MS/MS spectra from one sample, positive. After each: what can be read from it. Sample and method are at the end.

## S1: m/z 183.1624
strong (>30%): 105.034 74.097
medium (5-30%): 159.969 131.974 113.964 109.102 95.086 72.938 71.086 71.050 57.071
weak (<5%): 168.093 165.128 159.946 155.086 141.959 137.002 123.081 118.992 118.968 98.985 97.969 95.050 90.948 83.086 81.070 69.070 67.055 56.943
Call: Low-mass fragments fit 109.102 C8H13+, 74.097 C4H12N+. Eluted at 548 s.

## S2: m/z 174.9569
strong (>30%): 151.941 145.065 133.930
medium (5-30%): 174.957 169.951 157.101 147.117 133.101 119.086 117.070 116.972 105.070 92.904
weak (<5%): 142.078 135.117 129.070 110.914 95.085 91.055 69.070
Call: Reads as inorganic or metal-containing ion. Eluted at 546 s.

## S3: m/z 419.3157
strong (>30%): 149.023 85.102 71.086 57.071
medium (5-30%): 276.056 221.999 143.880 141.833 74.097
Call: Likely formula C26H42O4 ([M+H]+, ion C26H43O4+). Eluted at 546 s.
Possible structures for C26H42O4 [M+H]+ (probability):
Diisononyl phthalate, CC(C)CCCCCCOC(=O)c1ccccc1C(=O)OCCCCCCC(C)C (0.30)
Bis(3,5,5-trimethylhexyl) phthalate, CC(CCOC(=O)c1ccccc1C(=O)OCCC(C)CC(C)(C)C)CC(C)(C)C (0.05)
bis(2,4-dimethylheptyl) benzene-1,2-dicarboxylate, CCCC(C)CC(C)COC(=O)c1ccccc1C(=O)OCC(C)CC(C)CCC (0.03)
other (0.62)

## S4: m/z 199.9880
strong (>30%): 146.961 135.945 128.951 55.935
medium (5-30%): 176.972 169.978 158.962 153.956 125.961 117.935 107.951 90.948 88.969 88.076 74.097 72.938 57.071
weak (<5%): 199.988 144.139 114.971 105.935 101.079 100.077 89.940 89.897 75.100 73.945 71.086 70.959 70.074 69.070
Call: Reads as inorganic or metal-containing ion. Eluted at 545 s.

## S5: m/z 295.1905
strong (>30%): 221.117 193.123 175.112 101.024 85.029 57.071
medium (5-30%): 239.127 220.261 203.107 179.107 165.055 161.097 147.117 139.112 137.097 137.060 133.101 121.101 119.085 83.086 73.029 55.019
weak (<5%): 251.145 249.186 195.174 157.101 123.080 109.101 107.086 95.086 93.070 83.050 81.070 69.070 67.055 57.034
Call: Fragment formulas: 221.117 C13H17O3+, 85.029 C4H5O2+. Likely formula C17H26O4 ([M+H]+, ion C17H27O4+). Eluted at 549 s.

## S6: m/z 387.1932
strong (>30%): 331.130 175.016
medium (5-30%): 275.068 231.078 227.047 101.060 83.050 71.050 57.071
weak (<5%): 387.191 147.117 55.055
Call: Fragments: 331.130 C17H19N2O5+, 275.068 C13H11N2O5+, 83.050 C5H7O+, 71.050 C4H7O+. Ion formula probably C21H27N2O5+. Eluted at 545 s.

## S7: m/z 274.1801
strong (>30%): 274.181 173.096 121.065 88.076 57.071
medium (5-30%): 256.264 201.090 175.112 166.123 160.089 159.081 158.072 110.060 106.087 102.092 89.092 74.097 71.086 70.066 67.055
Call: Fragments: 173.096 C12H13O+, 121.065 C8H9O+, 57.071 C4H9+. Likely formula C17H23NO2 ([M+H]+, ion C17H24NO2+). Class: Phenol ethers. Eluted at 548 s.
Possible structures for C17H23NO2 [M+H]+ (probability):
6-(4-methoxyphenyl)-N-(2-methylpropyl)hexa-3,5-dienamide, COc1ccc(C=CC=CCC(=O)NCC(C)C)cc1 (0.39)
other (0.61)

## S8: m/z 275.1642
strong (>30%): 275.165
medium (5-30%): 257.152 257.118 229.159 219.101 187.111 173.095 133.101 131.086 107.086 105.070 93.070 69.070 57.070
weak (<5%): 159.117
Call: Peaks explained: 229.159 C16H21O+, 187.111 C13H15O+, 133.101 C10H13+, 107.086 C8H11+, 105.070 C8H9+, 57.070 C4H9+. The ion is C17H23O3+. Eluted at 549 s.
Possible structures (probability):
CC1(C(=O)O)CCCC2(C)C3=CC(=O)CCC3=CCC12 as [M+H]+ (0.46)
CC12CCC(=O)C=C1CCC1C2=CCCC1(C)C(=O)O as [M+H]+ (0.05)
Dehydrocineromycin B, CC1=CCCC(C)C(C)OC(=O)C=CC(C)(O)C=CC1=O as [M+H-H2O]+ (0.04)
other (0.45)

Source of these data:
Source given for the study: environmental samples
Mass spectrometer: Q Exactive HF
Preparation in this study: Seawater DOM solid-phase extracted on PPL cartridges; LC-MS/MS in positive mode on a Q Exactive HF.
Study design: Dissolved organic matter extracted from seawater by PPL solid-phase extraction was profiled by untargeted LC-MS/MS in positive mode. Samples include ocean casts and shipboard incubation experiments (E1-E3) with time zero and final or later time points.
This injection: method: LC-MS/MS positive mode, Q Exactive HF; extract: PPL solid-phase extraction; material: seawater dissolved organic matter; setting: incubation experiment E1
Project: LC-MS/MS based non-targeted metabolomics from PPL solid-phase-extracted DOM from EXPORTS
